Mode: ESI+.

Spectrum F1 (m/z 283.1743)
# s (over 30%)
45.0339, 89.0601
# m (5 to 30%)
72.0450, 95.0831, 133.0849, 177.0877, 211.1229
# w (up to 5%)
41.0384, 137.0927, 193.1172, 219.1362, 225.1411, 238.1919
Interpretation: Tentatively Hexaethylene glycol, OCCOCCOCCOCCOCCOCCO (C12H26O7, [M+H]+). Likely class: Organooxygen compounds. tR 1427 s.
Ranked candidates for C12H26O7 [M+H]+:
- 0.68 Hexaethylene glycol, OCCOCCOCCOCCOCCOCCO
- 0.32 none of these
Assigned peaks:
- m/z 133.0849 C6H13O3+
- m/z 89.0601 C4H9O2+
- m/z 45.0339 C2H5O+

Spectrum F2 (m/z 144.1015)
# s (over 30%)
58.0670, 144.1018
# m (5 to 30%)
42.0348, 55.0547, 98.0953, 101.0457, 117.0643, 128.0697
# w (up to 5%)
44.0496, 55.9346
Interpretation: Ion formula C7H14NO2+; adduct and structure open. tR 1468 s.

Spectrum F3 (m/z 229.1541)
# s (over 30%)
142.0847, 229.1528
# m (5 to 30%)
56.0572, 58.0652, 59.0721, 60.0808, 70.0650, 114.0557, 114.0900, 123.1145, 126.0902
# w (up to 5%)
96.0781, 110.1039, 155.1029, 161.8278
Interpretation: Ion formula C11H21N2O3+; adduct and structure open. A better scan would help confirm this. tR 1433 s.

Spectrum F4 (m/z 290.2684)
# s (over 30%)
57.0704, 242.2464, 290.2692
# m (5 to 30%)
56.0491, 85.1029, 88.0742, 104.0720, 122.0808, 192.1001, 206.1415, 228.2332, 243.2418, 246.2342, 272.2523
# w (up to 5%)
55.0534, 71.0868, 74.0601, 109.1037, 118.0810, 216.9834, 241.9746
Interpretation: Ion formula C16H36NO3+; adduct and structure open. A better scan would help confirm this. tR 1409 s.
Ranked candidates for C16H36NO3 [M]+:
- 0.30 dodecyl-hydroxy-bis(2-hydroxyethyl)azanium, CCCCCCCCCCCC[N+](O)(CCO)CCO
- 0.70 none of these
Assigned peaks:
- m/z 290.2692 C16H36NO3+ precursor
- m/z 242.2464 C15H32NO+
- m/z 122.0808 C4H12NO3+
- m/z 57.0704 C4H9+
- m/z 56.0491 C3H6N+

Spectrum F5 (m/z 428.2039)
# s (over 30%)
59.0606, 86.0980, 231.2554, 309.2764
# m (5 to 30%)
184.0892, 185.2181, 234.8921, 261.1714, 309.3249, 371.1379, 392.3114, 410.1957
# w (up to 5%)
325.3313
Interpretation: Ion formula probably C17H35NO9P+. A better scan would help confirm this. Much of the strong signal is not assigned to this ion. tR 1417 s.

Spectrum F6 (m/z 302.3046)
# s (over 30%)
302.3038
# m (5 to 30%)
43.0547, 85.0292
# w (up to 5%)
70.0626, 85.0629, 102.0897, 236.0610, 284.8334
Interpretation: Ion formula probably C18H40NO2+. tR 1458 s.

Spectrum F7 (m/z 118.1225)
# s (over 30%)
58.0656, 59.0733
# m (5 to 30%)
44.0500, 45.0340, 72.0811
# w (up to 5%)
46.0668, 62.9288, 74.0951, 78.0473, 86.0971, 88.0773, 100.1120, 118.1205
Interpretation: Likely N,N-Diethylethanolamine, CCN(CC)CCO (C6H15NO, [M+H]+). Likely class: Organonitrogen compounds. tR 1428 s.
Ranked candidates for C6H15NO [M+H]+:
- 0.80 N,N-Diethylethanolamine, CCN(CC)CCO
- 0.20 none of these
Assigned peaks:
- m/z 100.1120 C6H14N+
- m/z 72.0811 C4H10N+
- m/z 58.0656 C3H8N+
- m/z 45.0340 C2H5O+
- m/z 44.0500 C2H6N+

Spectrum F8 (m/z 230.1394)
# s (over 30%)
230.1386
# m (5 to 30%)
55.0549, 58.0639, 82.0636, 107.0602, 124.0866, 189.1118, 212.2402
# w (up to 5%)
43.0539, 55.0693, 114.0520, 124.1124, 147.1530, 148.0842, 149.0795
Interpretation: Ion formula C12H16N5+; adduct and structure open. A better scan would help confirm this. tR 1464 s.

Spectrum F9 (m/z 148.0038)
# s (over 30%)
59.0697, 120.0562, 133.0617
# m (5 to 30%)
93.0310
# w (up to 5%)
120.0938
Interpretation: Ion formula C2H7NNaO3S+; adduct and structure open. Another ion of the same compound would help confirm this. Much of the strong signal is not assigned to this ion. tR 1453 s.

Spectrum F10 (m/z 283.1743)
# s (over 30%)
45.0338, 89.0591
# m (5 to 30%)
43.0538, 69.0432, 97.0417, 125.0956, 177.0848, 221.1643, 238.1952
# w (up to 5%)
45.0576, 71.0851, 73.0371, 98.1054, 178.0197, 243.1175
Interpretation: Tentatively Hexaethylene glycol, OCCOCCOCCOCCOCCOCCO (C12H26O7, [M+H]+). The call may need more than this one scan. tR 1459 s.
Ranked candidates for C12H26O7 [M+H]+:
- 0.53 Hexaethylene glycol, OCCOCCOCCOCCOCCOCCO
- 0.47 none of these
Assigned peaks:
- m/z 125.0956 C8H13O+
- m/z 89.0591 C4H9O2+
- m/z 45.0338 C2H5O+
- m/z 43.0538 C3H7+

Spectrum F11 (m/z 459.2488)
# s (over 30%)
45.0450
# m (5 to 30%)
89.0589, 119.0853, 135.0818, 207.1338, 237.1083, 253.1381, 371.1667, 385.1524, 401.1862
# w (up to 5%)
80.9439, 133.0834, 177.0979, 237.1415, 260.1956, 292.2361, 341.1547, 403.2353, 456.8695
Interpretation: Fragments with one fitting formula: 119.0853 C9H11+, 89.0589 C4H9O2+. tR 1412 s.

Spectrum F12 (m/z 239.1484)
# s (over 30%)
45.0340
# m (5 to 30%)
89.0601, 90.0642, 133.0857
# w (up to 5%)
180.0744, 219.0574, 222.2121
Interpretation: [M+H]+ of C10H22O6; probably pentaethylene glycol, OCCOCCOCCOCCOCCO or a near isomer. Likely class: Organooxygen compounds. tR 1436 s.
Ranked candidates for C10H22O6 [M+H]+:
- 0.38 pentaethylene glycol, OCCOCCOCCOCCOCCO
- 0.62 none of these
Assigned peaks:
- m/z 133.0857 C6H13O3+
- m/z 89.0601 C4H9O2+
- m/z 45.0340 C2H5O+

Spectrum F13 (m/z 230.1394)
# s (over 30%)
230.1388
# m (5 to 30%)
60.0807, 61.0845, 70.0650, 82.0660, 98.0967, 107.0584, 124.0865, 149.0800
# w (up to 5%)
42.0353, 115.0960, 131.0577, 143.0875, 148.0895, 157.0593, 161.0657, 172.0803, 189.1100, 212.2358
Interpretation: Ion formula C12H16N5+; adduct and structure open. Likely class: Diazines. A better scan would help confirm this. tR 1429 s.
Assigned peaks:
- m/z 230.1388 C12H16N5+ precursor
- m/z 124.0865 C6H10N3+
- m/z 98.0967 C6H12N+
- m/z 70.0650 C4H8N+
- m/z 60.0807 C3H10N+

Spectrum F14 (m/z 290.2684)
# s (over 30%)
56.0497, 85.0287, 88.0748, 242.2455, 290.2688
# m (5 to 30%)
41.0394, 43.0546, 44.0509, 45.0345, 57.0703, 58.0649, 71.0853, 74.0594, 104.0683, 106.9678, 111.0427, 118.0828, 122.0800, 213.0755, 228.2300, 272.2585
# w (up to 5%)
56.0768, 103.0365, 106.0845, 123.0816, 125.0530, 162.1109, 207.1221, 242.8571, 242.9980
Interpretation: Ion formula probably C16H36NO3+. tR 1443 s.
Assigned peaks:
- m/z 290.2688 C16H36NO3+ precursor
- m/z 272.2585 C16H34NO2+
- m/z 122.0800 C4H12NO3+
- m/z 88.0748 C4H10NO+
- m/z 85.0287 C4H5O2+
- m/z 74.0594 C3H8NO+
- m/z 71.0853 C5H11+
- m/z 58.0649 C3H8N+
- m/z 57.0703 C4H9+
- m/z 56.0497 C3H6N+
- m/z 43.0546 C3H7+
- m/z 41.0394 C3H5+

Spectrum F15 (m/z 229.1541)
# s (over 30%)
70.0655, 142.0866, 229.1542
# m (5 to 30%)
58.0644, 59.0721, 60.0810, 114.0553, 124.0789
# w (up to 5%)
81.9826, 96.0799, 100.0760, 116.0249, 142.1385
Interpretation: Tentatively Tmap, CC(C(=O)N1CCCC1C(=O)[O-])[N+](C)(C)C (C11H21N2O3, [M]+). Likely class: Carboxylic acids and derivatives. tR 1399 s.
Ranked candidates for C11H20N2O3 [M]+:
- 0.69 Tmap, CC(C(=O)N1CCCC1C(=O)[O-])[N+](C)(C)C
- 0.31 none of these
Assigned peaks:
- m/z 229.1542 C11H21N2O3+ precursor
- m/z 142.0866 C7H12NO2+
- m/z 114.0553 C5H8NO2+
- m/z 100.0760 C5H10NO+
- m/z 70.0655 C4H8N+
- m/z 60.0810 C3H10N+
- m/z 58.0644 C3H8N+

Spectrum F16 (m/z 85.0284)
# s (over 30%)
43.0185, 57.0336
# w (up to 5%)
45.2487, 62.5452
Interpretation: Ion formula C4H5O2+; adduct and structure open. Another ion of the same compound would help confirm this. tR 1424 s.
Assigned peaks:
- m/z 57.0336 C3H5O+
- m/z 43.0185 C2H3O+

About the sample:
Species: Homo sapiens
Instrument: 6545 Q-TOF LC/MS
Dose: 2 uL injection
Data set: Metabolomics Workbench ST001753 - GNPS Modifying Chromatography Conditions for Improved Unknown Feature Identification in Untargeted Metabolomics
Tags: GNPS
